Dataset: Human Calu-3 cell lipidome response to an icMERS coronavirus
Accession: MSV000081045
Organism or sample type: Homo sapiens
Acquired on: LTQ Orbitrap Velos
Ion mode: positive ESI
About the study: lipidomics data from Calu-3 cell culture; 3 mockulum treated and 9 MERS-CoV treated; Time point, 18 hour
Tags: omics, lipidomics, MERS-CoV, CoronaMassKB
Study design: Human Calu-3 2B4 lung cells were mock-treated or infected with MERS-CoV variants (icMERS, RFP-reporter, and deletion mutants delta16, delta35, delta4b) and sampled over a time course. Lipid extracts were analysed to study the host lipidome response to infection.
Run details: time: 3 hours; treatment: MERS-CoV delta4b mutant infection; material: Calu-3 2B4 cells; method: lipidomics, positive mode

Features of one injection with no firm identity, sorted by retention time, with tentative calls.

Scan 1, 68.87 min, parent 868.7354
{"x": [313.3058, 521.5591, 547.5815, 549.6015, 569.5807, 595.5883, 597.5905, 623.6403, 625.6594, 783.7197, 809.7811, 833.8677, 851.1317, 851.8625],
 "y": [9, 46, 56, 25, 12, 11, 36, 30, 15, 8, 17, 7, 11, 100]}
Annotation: Best ion formula, uncertain: C55H98NO6+.

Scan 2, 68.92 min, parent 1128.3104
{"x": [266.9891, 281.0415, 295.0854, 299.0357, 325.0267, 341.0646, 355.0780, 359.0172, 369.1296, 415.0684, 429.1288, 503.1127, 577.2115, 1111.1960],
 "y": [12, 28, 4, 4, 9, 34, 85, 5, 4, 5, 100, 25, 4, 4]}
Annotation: Likely siloxane background ion. This scan alone may not settle the call. (p = 0.93)

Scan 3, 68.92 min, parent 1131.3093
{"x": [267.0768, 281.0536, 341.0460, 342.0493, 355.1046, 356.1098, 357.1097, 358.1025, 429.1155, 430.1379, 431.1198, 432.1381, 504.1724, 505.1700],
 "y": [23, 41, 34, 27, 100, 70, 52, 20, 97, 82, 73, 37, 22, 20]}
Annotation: Likely siloxane background ion. This scan alone may not settle the call. (p = 0.93)

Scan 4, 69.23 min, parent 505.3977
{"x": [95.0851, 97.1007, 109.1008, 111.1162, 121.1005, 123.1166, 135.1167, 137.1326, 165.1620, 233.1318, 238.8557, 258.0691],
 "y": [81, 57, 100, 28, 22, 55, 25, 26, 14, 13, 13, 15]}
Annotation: Best ion formula, uncertain: C30H53N2O4+. This scan alone may not settle the call. (p = 0.71).
Fragment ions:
  m/z 95.0851 C7H11+
  m/z 97.1007 C7H13+
  m/z 109.1008 C8H13+
  m/z 111.1162 C8H15+
  m/z 121.1005 C9H13+
  m/z 123.1166 C9H15+
  m/z 135.1167 C10H15+
  m/z 137.1326 C10H17+
  m/z 233.1318 C18H17+

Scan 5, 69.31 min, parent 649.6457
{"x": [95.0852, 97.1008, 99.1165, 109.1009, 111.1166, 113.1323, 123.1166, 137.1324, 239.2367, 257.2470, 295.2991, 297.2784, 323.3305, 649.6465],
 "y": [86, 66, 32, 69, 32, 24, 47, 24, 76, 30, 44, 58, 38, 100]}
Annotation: Best ion formula, uncertain: C43H85O3+. Another ion of the same compound would help confirm this. (p = 0.64).
Fragment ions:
  m/z 95.0852 C7H11+
  m/z 97.1008 C7H13+
  m/z 99.1165 C7H15+
  m/z 109.1009 C8H13+
  m/z 111.1166 C8H15+
  m/z 113.1323 C8H17+
  m/z 123.1166 C9H15+
  m/z 137.1324 C10H17+
  m/z 239.2367 C16H31O+
  m/z 257.2470 C16H33O2+
  m/z 295.2991 C20H39O+
  m/z 297.2784 C19H37O2+
  m/z 323.3305 C22H43O+
  m/z 649.6465 precursor

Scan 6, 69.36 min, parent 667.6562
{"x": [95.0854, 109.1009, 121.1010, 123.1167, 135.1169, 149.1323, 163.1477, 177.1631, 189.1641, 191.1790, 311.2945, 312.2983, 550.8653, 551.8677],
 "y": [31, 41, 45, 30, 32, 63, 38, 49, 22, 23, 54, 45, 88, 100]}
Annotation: Best ion formula, uncertain: C43H87O4+. This scan alone may not settle the call. (p = 0.75).
Fragment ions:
  m/z 95.0854 C7H11+
  m/z 109.1009 C8H13+
  m/z 121.1010 C9H13+
  m/z 123.1167 C9H15+
  m/z 135.1169 C10H15+
  m/z 149.1323 C11H17+
  m/z 163.1477 C12H19+
  m/z 177.1631 C13H21+
  m/z 189.1641 C14H21+
  m/z 191.1790 C14H23+
  m/z 311.2945 C20H39O2+

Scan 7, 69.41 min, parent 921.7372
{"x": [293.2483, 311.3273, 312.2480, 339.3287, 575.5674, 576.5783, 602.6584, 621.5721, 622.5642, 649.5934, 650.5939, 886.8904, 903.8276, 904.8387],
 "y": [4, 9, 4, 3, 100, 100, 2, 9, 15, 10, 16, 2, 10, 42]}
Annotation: Best ion formula, uncertain: C54H102N2O7P+. Another ion of the same compound would help confirm this.

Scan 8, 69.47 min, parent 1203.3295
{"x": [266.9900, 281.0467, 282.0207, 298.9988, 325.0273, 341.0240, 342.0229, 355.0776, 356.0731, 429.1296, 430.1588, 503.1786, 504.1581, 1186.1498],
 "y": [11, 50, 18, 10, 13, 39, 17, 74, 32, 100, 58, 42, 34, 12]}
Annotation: Likely siloxane background ion. This scan alone may not settle the call. (p = 0.93)

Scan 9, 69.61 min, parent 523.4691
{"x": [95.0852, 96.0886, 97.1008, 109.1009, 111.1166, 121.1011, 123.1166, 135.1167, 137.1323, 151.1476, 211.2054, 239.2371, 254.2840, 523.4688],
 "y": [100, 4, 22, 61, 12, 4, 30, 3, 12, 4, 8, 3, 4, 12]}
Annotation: Best ion formula, uncertain: C33H63O4+.
Fragment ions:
  m/z 95.0852 C7H11+
  m/z 97.1008 C7H13+
  m/z 109.1009 C8H13+
  m/z 111.1166 C8H15+
  m/z 123.1166 C9H15+
  m/z 137.1323 C10H17+
  m/z 151.1476 C11H19+
  m/z 211.2054 C14H27O+
  m/z 523.4688 precursor

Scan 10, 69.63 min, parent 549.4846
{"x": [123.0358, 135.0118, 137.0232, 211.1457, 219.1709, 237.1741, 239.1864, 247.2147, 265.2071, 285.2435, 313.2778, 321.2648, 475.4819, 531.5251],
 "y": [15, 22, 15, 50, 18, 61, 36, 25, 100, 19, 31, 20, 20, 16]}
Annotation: Composition C35H65O4+; not identified further. This scan alone may not settle the call. Much of the strong signal is not assigned to this ion.

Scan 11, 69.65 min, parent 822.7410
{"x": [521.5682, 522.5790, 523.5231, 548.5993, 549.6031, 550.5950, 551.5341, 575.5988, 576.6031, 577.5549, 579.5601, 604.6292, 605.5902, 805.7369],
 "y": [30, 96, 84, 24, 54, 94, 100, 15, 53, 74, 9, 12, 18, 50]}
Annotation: Best ion formula, uncertain: C51H98NO6+. What was isolated is the M+2 isotope of that ion.

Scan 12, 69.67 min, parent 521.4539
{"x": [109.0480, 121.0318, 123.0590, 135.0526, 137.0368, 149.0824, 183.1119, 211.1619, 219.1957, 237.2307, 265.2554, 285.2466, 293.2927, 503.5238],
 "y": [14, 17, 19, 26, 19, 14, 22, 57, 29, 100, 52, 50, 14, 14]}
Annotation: Composition C33H61O4+; not identified further. This scan alone may not settle the call. Much of the strong signal is not assigned to this ion.

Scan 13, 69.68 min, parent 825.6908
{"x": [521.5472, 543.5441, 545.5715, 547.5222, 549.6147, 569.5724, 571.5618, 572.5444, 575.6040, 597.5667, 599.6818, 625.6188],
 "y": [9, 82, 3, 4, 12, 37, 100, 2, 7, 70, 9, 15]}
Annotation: Composition C51H94NaO6+; not identified further. This scan alone may not settle the call.

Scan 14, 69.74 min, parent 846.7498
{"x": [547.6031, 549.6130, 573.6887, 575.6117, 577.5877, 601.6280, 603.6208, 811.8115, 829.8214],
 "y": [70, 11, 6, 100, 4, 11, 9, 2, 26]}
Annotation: Composition C53H100NO6+; not identified further. This scan alone may not settle the call. (p = 0.98).
Fragment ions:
  m/z 575.6117 C40H79O+
  m/z 601.6280 C42H81O+

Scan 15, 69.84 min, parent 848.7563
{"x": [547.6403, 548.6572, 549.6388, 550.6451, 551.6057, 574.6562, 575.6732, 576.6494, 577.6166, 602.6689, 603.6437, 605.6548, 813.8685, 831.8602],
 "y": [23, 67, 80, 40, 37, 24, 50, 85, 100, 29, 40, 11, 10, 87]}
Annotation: Composition C53H100NO6+; not identified further. What was isolated is the M+2 isotope of that ion.

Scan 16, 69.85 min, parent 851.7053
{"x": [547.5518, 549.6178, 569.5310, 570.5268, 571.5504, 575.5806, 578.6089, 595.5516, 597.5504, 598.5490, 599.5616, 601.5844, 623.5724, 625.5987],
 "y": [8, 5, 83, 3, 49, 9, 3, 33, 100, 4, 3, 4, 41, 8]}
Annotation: Composition C53H96NaO6+; not identified further. This scan alone may not settle the call.

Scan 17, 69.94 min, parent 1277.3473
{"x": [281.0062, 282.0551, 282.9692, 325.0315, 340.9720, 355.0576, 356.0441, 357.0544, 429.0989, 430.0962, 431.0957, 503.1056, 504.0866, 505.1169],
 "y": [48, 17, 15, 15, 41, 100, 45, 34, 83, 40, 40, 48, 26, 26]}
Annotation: Likely siloxane background ion. This scan alone may not settle the call. (p = 0.93)

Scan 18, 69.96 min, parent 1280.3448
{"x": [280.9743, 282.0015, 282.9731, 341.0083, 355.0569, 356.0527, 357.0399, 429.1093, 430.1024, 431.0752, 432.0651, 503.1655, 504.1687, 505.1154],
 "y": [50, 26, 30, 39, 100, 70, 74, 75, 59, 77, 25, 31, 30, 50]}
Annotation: Likely siloxane background ion. This scan alone may not settle the call. (p = 0.93)

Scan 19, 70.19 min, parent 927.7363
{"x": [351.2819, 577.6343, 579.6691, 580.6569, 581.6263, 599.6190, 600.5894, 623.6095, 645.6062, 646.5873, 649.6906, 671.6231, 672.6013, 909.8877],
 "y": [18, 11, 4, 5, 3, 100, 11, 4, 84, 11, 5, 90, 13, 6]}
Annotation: Composition C59H100NaO6+; not identified further. This scan alone may not settle the call.

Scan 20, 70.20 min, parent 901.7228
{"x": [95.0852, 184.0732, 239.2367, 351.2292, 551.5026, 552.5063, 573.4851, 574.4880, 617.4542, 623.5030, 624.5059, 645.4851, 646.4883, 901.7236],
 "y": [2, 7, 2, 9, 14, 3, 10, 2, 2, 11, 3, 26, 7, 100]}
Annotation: Best ion formula, uncertain: C57H98NaO6+.
Fragment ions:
  m/z 95.0852 C7H11+
  m/z 184.0732 C9H12O4+•
  m/z 239.2367 C16H31O+
  m/z 351.2292 C22H32NaO2+
  m/z 617.4542 C39H62NaO4+
  m/z 645.4851 C41H66NaO4+
  m/z 901.7236 precursor

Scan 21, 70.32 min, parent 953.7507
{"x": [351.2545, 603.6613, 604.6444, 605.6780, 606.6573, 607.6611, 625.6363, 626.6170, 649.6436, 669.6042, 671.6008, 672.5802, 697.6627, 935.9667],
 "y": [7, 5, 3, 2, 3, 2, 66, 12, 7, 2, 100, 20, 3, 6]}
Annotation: Composition C61H102NaO6+; not identified further. This scan alone may not settle the call.

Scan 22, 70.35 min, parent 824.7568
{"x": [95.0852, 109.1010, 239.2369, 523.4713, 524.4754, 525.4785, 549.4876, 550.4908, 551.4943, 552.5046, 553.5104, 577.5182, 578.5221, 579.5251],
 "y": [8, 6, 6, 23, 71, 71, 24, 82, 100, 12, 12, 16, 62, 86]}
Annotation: Best ion formula, uncertain: C51H100NO6+. What was isolated is the M+2 isotope of that ion.

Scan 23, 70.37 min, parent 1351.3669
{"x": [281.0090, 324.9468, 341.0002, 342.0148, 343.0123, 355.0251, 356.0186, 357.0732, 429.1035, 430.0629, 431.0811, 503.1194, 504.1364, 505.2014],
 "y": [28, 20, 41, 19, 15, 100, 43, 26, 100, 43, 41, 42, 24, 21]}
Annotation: Likely siloxane background ion. This scan alone may not settle the call. (p = 0.93)

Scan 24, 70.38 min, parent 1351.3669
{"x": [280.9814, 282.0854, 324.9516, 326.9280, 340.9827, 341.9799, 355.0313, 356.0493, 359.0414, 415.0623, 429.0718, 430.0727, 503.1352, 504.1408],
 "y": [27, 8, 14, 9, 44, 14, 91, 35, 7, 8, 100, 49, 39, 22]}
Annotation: Likely siloxane background ion. This scan alone may not settle the call. (p = 0.93)

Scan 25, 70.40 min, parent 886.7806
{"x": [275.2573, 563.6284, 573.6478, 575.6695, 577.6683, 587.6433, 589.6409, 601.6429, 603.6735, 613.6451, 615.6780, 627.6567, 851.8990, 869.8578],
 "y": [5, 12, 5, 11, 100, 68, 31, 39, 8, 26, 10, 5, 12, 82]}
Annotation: Best ion formula, uncertain: C56H104NO6+.

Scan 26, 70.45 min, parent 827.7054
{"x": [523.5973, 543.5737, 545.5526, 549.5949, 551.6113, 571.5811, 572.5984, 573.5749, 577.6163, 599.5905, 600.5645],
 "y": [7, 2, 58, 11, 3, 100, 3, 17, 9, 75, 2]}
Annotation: Composition C51H96NaO6+; not identified further. This scan alone may not settle the call.

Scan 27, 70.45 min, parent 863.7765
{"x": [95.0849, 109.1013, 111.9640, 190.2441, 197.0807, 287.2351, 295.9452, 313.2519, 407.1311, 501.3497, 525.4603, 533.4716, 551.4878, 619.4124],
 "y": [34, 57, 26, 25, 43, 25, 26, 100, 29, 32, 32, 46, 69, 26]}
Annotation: Best ion formula, uncertain: C53H103N2O6+. Another ion of the same compound would help confirm this. (p = 0.52).
Fragment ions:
  m/z 95.0849 C7H11+
  m/z 109.1013 C8H13+
  m/z 197.0807 C10H13O4+
  m/z 313.2519 C22H33O+
  m/z 525.4603 C31H61N2O4+

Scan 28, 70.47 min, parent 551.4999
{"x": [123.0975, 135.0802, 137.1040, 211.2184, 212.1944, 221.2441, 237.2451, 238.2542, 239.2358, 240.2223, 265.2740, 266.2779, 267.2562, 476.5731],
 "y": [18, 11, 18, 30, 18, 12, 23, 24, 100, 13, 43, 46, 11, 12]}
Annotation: Best ion formula, uncertain: C35H67O4+.

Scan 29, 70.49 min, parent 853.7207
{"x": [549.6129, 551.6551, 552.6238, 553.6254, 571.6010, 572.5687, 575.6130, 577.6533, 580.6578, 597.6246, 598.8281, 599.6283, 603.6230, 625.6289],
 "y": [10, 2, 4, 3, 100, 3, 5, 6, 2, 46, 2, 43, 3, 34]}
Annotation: Composition C53H98NaO6+; not identified further. This scan alone may not settle the call.
